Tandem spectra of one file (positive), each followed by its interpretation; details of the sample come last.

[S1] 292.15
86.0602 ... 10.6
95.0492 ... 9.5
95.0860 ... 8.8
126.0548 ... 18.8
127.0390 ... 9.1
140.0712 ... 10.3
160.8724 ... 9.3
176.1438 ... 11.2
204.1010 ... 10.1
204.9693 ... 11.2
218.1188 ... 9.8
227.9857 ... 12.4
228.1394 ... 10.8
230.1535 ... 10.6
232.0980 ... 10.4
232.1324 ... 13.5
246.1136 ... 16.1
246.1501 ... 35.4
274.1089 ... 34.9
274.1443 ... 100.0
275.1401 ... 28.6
By mass alone: 140.0712 C7H10NO2+, 127.0390 C6H7O3+, 126.0548 C6H8NO2+, 95.0860 C7H11+, 95.0492 C6H7O+, 86.0602 C4H8NO+. Retention time: 0.7 min.

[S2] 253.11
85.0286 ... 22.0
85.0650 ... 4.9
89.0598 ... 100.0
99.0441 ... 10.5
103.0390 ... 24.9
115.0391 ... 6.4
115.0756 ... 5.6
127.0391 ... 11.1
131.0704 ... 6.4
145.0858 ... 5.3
By mass alone: 145.0858 C7H13O3+, 131.0704 C6H11O3+, 115.0756 C6H11O2+, 103.0390 C4H7O3+, 89.0598 C4H9O2+. Retention time: 0.9 min.

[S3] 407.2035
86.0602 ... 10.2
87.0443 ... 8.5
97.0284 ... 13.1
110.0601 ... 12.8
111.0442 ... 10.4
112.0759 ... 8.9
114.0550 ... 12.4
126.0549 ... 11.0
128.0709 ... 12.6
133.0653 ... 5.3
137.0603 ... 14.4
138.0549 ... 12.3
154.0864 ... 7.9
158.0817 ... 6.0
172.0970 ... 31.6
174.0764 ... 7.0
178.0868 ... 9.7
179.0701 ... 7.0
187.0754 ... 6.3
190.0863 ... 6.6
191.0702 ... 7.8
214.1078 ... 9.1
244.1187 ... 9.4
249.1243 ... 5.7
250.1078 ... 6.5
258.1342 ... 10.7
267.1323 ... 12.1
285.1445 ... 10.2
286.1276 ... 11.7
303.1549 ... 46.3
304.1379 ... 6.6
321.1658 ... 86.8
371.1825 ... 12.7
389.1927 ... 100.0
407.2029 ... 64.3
By mass alone: 174.0764 C7H12NO4+, 172.0970 C8H14NO3+, 158.0817 C7H12NO3+, 154.0864 C8H12NO2+, 138.0549 C7H8NO2+, 137.0603 C8H9O2+, 128.0709 C6H10NO2+, 126.0549 C6H8NO2+, 114.0550 C5H8NO2+, 112.0759 C6H10NO+, 111.0442 C6H7O2+, 110.0601 C6H8NO+, 97.0284 C5H5O2+, 87.0443 C4H7O2+, 86.0602 C4H8NO+. Retention time: 0.9 min.

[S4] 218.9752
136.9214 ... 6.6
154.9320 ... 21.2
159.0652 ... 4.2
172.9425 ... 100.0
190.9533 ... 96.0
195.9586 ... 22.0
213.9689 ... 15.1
Reads as inorganic or metal-containing ion. Retention time: 0.7 min.

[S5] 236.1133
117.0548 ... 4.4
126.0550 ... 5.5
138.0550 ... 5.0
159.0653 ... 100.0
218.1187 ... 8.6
By mass alone: 159.0653 C7H11O4+. Retention time: 0.7 min.

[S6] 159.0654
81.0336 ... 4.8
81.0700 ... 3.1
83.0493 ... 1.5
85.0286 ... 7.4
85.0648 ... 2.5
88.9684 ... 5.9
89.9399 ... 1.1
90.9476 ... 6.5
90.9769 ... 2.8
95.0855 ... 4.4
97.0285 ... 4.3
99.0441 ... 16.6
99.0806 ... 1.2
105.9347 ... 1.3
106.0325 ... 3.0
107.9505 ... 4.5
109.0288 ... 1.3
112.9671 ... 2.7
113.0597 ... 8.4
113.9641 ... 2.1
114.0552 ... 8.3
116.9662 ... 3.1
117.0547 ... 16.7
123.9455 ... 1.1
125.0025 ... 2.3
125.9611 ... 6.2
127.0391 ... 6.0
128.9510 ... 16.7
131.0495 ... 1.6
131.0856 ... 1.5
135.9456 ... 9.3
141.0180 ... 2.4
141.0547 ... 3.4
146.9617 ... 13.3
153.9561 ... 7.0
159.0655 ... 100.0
By mass alone: 141.0547 C7H9O3+, 127.0391 C6H7O3+, 117.0547 C5H9O3+, 114.0552 C5H8NO2+, 113.0597 C6H9O2+, 99.0806 C6H11O+, 99.0441 C5H7O2+, 97.0285 C5H5O2+, 85.0648 C5H9O+, 85.0286 C4H5O2+, 83.0493 C5H7O+, 81.0700 C6H9+, 81.0336 C5H5O+. Retention time: 0.8 min.

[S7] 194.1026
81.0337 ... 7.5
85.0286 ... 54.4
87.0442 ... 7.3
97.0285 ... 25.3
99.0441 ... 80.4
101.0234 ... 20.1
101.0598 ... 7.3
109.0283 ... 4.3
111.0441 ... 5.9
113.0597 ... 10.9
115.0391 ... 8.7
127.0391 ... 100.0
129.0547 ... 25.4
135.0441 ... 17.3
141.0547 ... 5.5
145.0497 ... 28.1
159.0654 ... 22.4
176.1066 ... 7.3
By mass alone: 101.0598 C5H9O2+, 87.0442 C4H7O2+. Retention time: 0.9 min.

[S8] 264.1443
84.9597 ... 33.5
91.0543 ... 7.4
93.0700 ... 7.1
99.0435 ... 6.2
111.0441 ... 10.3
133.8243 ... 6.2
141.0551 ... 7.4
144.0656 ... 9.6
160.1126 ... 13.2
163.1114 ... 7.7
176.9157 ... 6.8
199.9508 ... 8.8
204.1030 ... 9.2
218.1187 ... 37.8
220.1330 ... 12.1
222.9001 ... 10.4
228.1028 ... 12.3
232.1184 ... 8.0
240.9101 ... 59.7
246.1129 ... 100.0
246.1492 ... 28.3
By mass alone: 144.0656 C6H10NO3+. Retention time: 0.7 min.

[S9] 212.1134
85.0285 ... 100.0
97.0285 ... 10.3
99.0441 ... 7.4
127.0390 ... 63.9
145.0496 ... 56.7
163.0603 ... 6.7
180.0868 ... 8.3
Not annotated. Retention time: 0.8 min.

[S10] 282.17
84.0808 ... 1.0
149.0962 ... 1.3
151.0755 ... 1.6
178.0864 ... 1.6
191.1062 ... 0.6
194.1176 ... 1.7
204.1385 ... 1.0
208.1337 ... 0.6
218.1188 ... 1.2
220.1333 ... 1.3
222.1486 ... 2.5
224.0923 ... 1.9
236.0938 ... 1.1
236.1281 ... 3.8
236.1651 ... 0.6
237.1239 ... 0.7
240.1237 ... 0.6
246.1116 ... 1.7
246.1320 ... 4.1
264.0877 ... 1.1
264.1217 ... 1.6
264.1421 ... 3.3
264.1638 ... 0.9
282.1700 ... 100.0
By mass alone: 151.0755 C9H11O2+, 149.0962 C10H13O+, 84.0808 C5H10N+. Retention time: 0.7 min.

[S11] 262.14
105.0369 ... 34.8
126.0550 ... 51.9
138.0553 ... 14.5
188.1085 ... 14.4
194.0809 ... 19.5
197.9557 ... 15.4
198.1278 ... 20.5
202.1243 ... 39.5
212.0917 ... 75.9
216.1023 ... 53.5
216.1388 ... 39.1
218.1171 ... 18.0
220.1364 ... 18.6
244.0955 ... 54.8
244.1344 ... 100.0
By mass alone: 138.0553 C7H8NO2+, 126.0550 C6H8NO2+. Retention time: 0.7 min.

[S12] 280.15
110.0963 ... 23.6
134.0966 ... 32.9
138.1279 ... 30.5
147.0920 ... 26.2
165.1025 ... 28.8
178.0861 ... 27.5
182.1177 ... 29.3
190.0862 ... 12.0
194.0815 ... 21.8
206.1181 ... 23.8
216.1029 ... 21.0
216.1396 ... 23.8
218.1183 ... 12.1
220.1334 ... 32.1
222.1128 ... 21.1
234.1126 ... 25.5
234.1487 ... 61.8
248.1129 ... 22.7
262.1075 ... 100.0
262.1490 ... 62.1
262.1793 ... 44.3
By mass alone: 165.1025 C9H13N2O+, 147.0920 C9H11N2+, 110.0963 C7H12N+. Retention time: 0.7 min.

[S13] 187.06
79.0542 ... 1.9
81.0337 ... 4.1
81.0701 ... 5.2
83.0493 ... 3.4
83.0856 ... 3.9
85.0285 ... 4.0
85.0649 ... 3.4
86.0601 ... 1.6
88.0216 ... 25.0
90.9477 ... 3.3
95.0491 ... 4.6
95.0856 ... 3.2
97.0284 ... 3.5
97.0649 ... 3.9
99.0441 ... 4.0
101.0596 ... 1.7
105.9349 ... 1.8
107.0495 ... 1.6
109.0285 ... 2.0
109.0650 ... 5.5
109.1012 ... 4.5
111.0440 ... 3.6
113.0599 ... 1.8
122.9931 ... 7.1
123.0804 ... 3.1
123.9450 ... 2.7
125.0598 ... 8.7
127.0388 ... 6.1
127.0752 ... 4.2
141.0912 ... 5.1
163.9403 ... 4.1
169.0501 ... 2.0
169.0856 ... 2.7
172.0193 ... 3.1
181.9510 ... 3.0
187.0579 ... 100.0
By mass alone: 169.0501 C8H9O4+, 127.0752 C7H11O2+, 127.0388 C6H7O3+, 125.0598 C7H9O2+, 113.0599 C6H9O2+, 111.0440 C6H7O2+, 109.0650 C7H9O+, 109.0285 C6H5O2+, 107.0495 C7H7O+, 101.0596 C5H9O2+, 99.0441 C5H7O2+, 97.0649 C6H9O+, 97.0284 C5H5O2+, 95.0491 C6H7O+, 85.0649 C5H9O+, 85.0285 C4H5O2+, 83.0856 C6H11+, 83.0493 C5H7O+, 81.0701 C6H9+, 81.0337 C5H5O+, 79.0542 C6H7+. Retention time: 0.9 min.

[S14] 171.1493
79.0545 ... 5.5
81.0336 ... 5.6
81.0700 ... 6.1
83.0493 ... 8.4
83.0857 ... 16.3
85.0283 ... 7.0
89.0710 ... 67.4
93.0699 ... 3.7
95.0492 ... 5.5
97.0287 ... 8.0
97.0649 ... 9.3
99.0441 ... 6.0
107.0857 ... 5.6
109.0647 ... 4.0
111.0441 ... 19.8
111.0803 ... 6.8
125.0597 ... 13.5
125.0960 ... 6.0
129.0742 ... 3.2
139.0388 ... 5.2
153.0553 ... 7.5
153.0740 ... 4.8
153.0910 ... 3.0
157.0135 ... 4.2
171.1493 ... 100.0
By mass alone: 125.0960 C8H13O+, 111.0803 C7H11O+, 97.0649 C6H9O+, 89.0710 C3H9N2O+, 83.0857 C6H11+, 83.0493 C5H7O+, 81.0700 C6H9+. Retention time: 0.8 min.

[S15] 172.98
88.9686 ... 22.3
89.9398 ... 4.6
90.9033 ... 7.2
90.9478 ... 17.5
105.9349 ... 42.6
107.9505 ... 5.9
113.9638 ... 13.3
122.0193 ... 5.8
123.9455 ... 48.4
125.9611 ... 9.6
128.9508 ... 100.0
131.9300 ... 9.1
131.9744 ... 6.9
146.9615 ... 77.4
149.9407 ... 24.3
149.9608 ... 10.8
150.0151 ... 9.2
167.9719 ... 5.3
Reads as inorganic or metal-containing ion. Retention time: 0.8 min.

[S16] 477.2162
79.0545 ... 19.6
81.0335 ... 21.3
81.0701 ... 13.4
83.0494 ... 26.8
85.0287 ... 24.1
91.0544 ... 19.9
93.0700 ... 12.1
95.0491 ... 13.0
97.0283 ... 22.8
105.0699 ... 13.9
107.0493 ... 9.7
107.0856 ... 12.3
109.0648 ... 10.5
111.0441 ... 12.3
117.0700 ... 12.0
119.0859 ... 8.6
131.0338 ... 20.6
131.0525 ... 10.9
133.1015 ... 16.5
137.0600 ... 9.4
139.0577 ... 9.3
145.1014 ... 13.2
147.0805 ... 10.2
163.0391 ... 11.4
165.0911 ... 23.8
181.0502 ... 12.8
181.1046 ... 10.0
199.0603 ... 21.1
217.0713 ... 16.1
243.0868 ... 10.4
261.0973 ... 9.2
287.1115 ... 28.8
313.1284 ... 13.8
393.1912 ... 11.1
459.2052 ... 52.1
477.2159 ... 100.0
By mass alone: 145.1014 C11H13+, 137.0600 C8H9O2+, 133.1015 C10H13+, 131.0338 C5H7O4+, 119.0859 C9H11+, 117.0700 C9H9+, 111.0441 C6H7O2+, 109.0648 C7H9O+, 107.0856 C8H11+, 107.0493 C7H7O+, 105.0699 C8H9+, 97.0283 C5H5O2+, 95.0491 C6H7O+, 93.0700 C7H9+, 91.0544 C7H7+, 85.0287 C4H5O2+, 83.0494 C5H7O+, 81.0701 C6H9+, 81.0335 C5H5O+, 79.0545 C6H7+. Retention time: 0.9 min.

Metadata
Source given for the study: environmental samples
Mass spectrometer: Q Exactive
Study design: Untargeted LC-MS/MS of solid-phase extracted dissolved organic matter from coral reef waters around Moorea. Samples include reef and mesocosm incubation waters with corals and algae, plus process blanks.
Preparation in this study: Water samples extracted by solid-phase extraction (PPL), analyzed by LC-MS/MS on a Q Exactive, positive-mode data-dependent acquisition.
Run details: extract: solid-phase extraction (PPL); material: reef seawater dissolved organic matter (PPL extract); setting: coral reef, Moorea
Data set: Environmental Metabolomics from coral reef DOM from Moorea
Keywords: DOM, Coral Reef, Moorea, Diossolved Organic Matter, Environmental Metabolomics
